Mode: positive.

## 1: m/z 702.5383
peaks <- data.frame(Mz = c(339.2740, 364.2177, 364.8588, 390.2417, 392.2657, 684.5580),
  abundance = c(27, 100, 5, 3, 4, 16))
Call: Tentatively the lipid PE O-34:2 (C39H76NO7P, [M+H]+). A better scan would help confirm this. RT = 3285 s

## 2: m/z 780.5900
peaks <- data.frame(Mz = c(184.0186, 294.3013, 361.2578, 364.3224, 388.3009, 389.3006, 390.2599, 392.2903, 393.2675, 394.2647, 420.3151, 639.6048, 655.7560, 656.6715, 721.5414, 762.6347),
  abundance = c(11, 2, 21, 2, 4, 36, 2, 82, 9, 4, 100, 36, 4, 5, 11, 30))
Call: Ion formula probably C45H83NO7P+. A better scan would help confirm this. RT = 3333 s.
Annotated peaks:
  389.3006 C25H41O3+
  639.6048 C44H79O2+

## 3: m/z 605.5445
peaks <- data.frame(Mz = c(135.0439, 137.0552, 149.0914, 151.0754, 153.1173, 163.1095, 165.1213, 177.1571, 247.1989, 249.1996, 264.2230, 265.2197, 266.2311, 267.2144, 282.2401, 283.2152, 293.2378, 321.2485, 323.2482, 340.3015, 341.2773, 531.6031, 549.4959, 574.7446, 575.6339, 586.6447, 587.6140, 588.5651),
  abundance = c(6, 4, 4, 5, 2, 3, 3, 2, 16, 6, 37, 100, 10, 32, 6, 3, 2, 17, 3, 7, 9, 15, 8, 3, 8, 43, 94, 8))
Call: Ion formula probably C39H73O4+. A better scan would help confirm this. Much of the strong signal is not assigned to this ion. RT = 3291 s

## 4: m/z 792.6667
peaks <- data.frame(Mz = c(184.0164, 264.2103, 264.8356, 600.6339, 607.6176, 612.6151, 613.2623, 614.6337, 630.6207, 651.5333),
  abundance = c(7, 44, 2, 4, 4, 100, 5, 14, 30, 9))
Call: Likely the lipid HexCer 42:2;O2 (C48H91NO8, [M+H-H2O]+). A better scan would help confirm this. RT = 3251 s.
Annotated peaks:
  630.6207 C42H80NO2+

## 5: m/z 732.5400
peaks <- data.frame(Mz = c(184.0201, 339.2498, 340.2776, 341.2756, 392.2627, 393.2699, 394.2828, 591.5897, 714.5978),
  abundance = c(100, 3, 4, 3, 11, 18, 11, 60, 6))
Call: Tentative formulas, best first: C40H80NO6P2+ 0.13. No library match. RT = 3274 s

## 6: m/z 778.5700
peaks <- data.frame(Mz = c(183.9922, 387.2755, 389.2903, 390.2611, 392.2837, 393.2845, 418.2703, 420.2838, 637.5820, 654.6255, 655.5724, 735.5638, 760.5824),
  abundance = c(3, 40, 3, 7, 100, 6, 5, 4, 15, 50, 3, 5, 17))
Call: Ion formula probably C45H81NO7P+. RT = 3288 s.
Annotated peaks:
  390.2611 C23H36NO4+
  735.5638 C44H80O6P+ (loss of HNCO)

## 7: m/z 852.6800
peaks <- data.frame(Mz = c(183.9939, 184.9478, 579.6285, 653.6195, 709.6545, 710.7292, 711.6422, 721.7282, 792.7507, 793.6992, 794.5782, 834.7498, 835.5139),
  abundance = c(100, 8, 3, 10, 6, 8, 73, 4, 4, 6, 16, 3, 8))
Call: Ion formula probably C50H95NO7P+. A better scan would help confirm this. RT = 3320 s

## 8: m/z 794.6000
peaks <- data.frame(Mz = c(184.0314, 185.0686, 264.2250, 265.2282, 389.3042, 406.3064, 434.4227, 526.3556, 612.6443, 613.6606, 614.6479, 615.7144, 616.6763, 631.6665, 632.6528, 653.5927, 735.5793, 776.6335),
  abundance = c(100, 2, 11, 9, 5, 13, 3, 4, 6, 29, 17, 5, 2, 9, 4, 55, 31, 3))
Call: Ion formula probably C46H85NO7P+. RT = 3284 s.
Annotated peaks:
  389.3042 C25H41O3+
  612.6443 C43H82N+
  613.6606 C44H85+

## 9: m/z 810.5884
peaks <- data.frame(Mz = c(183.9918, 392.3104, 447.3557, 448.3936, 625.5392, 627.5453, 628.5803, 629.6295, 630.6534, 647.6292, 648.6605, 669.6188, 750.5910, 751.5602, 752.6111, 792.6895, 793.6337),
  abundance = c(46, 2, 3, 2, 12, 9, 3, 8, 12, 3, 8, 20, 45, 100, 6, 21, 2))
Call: Ion formula probably C46H85NO8P+. A better scan would help confirm this. RT = 3296 s.
Annotated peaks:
  630.6534 C43H84NO+
  669.6188 C45H81O3+
  751.5602 C44H80O7P+ (loss of C2H5NO)

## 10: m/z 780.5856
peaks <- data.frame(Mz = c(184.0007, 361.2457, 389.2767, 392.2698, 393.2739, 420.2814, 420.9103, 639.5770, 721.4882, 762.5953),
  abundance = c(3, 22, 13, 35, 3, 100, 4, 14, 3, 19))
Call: Ion formula C45H83NO7P+; adduct and structure open. Likely class: Glycerophospholipids. A better scan would help confirm this. RT = 3267 s.
Annotated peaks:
  361.2457 C19H38O4P+
  389.2767 C21H42O4P+

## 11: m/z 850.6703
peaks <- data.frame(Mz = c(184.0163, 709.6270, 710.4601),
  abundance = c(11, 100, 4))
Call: Likely the lipid HexCer 42:1;O3 (C48H93NO9, [M+Na]+). This ion alone may not settle the call. RT = 3279 s

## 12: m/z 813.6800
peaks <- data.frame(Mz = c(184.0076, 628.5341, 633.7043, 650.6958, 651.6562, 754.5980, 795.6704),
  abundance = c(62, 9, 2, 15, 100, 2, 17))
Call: Ion formula probably C47H94N2O6P+. A better scan would help confirm this. RT = 3338 s.
Annotated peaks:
  795.6704 C47H92N2O5P+ (loss of H2O)

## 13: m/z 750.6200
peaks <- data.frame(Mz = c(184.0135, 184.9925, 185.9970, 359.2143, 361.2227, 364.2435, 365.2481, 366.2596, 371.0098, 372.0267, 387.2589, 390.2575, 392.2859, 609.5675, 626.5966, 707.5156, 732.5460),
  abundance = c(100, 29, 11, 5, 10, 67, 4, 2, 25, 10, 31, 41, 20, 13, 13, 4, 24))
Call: Ion formula probably C45H84NO7+. A better scan would help confirm this. RT = 3305 s.
Annotated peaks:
  361.2227 C18H33O7+

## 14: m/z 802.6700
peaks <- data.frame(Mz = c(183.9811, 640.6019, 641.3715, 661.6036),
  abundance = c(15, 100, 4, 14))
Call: Likely the lipid HexCer 40:0;O3 (C46H91NO9, [M+H]+). A better scan would help confirm this. RT = 3317 s.
Annotated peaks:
  640.6019 C43H78NO2+
  661.6036 C43H81O4+

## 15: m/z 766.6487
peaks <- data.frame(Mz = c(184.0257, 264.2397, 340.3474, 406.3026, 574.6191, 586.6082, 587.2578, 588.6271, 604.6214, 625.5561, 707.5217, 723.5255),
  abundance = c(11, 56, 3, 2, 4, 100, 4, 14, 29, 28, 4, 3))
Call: Likely the lipid HexCer 40:1;O2 (C46H89NO8, [M+H-H2O]+). A better scan would help confirm this. RT = 3295 s

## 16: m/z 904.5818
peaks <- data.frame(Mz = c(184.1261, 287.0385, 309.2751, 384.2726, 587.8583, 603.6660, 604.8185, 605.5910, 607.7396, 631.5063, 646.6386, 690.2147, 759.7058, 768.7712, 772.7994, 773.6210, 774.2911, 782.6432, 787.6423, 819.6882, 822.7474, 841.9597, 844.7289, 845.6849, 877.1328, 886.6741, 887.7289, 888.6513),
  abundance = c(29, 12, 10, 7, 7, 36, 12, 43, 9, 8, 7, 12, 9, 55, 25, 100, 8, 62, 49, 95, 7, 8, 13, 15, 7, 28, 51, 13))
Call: Ion formula probably C47H87NO13P+. A better scan would help confirm this. Much of the strong signal is not assigned to this ion. RT = 3287 s

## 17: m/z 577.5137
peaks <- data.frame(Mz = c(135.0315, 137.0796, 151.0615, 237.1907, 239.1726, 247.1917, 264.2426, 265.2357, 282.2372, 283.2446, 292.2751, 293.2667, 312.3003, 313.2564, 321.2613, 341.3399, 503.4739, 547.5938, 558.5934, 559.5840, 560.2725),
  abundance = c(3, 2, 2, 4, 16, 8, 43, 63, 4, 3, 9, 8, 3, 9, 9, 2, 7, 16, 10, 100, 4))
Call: Ion formula probably C37H69O4+. A better scan would help confirm this. Much of the strong signal is not assigned to this ion. RT = 3282 s

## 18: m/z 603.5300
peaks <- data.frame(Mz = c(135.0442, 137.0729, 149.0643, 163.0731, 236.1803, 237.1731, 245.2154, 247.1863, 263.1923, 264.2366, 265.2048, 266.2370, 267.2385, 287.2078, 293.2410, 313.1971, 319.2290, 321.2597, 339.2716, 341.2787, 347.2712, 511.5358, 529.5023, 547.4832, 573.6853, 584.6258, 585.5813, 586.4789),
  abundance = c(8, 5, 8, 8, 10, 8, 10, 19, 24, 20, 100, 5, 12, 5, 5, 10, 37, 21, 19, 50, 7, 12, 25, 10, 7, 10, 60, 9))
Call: Ion formula C39H71O4+; adduct and structure open. A better scan would help confirm this. RT = 3281 s

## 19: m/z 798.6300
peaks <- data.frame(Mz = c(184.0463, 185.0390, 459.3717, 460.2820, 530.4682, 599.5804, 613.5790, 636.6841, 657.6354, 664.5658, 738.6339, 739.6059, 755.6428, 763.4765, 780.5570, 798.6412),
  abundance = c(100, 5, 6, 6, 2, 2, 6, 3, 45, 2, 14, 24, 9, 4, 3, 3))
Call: Ion formula probably C44H90NNaO7P+. This ion alone may not settle the call. RT = 3269 s

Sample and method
Source: Homo sapiens
Acquired on: LTQ Orbitrap Velos
Preparation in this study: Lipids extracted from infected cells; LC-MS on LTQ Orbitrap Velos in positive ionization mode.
Time: 60 h post-infection
Treatment: icSARS-CoV infection
Dose: MOI 5
Material: cells
Method: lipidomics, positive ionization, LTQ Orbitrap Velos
Strain: 2B4
Project: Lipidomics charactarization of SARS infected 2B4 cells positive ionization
